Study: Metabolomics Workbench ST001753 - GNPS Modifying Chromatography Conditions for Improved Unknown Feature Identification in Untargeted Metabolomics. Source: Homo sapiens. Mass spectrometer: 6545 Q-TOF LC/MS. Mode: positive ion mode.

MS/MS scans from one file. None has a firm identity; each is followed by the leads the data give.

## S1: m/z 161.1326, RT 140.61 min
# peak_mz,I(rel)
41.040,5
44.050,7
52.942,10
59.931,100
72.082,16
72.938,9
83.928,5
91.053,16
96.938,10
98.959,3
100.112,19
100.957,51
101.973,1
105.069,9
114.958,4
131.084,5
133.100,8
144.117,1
Tentative composition C12H17+. This spectrum alone may not be enough to confirm it. Much of the strong signal is not assigned to this ion.

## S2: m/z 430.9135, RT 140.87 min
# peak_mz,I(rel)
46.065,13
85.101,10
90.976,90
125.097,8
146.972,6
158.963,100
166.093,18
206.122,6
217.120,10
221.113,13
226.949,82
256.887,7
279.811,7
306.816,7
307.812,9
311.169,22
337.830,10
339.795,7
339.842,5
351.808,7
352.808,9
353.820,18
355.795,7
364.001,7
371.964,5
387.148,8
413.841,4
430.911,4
Reads as inorganic or metal-containing ion.

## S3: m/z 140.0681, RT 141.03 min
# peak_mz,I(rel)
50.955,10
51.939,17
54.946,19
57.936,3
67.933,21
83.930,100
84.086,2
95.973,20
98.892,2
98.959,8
Reads as inorganic or metal-containing ion.

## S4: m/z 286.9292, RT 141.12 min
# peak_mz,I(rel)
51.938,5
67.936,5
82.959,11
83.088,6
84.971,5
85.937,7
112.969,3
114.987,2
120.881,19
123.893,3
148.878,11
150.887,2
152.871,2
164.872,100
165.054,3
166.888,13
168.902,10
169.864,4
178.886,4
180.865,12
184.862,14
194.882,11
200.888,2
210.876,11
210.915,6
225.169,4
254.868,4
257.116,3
Reads as inorganic or metal-containing ion.

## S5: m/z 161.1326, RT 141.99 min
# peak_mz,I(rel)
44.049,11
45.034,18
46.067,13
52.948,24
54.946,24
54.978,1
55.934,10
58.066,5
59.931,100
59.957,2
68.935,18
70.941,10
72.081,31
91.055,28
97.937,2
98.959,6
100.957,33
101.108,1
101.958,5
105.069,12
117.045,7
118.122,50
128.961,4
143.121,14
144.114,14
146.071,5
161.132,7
Tentative composition C12H17+. This spectrum alone may not be enough to confirm it. Much of the strong signal is not assigned to this ion.

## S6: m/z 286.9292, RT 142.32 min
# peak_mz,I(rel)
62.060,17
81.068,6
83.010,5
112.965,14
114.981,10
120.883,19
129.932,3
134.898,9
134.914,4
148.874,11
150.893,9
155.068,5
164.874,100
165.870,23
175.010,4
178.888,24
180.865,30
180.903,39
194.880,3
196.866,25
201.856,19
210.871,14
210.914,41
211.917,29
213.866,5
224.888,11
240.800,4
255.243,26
Reads as inorganic or metal-containing ion.

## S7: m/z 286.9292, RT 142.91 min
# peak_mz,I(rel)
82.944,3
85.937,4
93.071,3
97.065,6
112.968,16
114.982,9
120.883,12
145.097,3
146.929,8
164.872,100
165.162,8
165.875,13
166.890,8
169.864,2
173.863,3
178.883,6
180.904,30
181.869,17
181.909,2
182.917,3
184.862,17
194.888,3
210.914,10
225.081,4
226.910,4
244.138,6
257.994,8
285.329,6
Reads as inorganic or metal-containing ion.

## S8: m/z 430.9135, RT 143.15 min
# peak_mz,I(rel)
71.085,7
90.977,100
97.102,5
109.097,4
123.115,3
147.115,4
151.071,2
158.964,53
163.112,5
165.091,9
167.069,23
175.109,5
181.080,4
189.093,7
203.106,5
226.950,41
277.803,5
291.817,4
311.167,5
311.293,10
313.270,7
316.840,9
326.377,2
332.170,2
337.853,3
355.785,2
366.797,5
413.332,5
Likely salt cluster ion: C6H6O12Na7+.

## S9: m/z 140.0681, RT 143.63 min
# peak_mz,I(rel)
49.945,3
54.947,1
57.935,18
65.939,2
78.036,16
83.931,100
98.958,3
Reads as inorganic or metal-containing ion. This scan alone may not settle the call.

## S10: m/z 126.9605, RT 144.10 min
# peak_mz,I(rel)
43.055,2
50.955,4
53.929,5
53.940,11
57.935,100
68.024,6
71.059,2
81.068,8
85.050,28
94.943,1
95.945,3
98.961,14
Reads as inorganic or metal-containing ion.

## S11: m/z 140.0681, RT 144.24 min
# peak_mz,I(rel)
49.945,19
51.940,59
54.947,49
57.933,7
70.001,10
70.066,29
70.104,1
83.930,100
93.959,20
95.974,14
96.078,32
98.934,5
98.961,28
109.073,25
Reads as inorganic or metal-containing ion.

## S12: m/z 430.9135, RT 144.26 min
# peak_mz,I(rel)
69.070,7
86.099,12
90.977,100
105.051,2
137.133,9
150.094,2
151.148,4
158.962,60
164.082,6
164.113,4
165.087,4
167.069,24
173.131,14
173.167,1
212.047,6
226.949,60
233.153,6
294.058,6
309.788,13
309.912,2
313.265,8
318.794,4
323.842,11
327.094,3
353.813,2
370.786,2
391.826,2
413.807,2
Likely salt cluster ion: C6H6O12Na7+.

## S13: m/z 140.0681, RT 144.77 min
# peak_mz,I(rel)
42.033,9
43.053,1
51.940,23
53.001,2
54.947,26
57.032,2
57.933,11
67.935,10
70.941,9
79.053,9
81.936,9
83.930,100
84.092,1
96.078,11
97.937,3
Reads as inorganic or metal-containing ion.

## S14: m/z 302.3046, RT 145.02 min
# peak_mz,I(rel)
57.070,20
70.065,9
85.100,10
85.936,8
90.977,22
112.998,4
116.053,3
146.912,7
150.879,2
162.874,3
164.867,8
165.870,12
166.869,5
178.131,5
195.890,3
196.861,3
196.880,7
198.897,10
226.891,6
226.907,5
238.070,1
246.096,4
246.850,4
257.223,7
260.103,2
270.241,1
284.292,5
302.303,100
Fragments with one fitting formula: 70.065 C4H8N+, 57.070 C4H9+. Commonly read as 70.065 (proline immonium), though other structures fit. No formula scored well. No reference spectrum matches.

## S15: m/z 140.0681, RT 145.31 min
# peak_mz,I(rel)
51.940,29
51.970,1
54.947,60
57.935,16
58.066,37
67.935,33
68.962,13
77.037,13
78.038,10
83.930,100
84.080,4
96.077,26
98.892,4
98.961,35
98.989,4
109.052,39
Reads as inorganic or metal-containing ion.

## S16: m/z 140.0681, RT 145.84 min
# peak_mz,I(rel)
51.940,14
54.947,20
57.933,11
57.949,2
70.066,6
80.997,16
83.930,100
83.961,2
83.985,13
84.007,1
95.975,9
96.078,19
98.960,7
Reads as inorganic or metal-containing ion.

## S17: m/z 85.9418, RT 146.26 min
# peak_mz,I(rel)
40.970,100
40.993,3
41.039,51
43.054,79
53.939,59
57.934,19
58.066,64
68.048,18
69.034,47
No formula scored well. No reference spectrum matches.

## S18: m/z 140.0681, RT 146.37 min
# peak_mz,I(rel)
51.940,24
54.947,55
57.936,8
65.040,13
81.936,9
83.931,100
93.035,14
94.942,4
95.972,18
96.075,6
Reads as inorganic or metal-containing ion.

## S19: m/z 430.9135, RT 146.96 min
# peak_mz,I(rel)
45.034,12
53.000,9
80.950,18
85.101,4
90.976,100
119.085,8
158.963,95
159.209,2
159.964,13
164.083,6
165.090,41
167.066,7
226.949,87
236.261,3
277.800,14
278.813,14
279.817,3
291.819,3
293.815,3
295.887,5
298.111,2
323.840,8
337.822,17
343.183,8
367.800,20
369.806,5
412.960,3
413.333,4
Reads as inorganic or metal-containing ion.
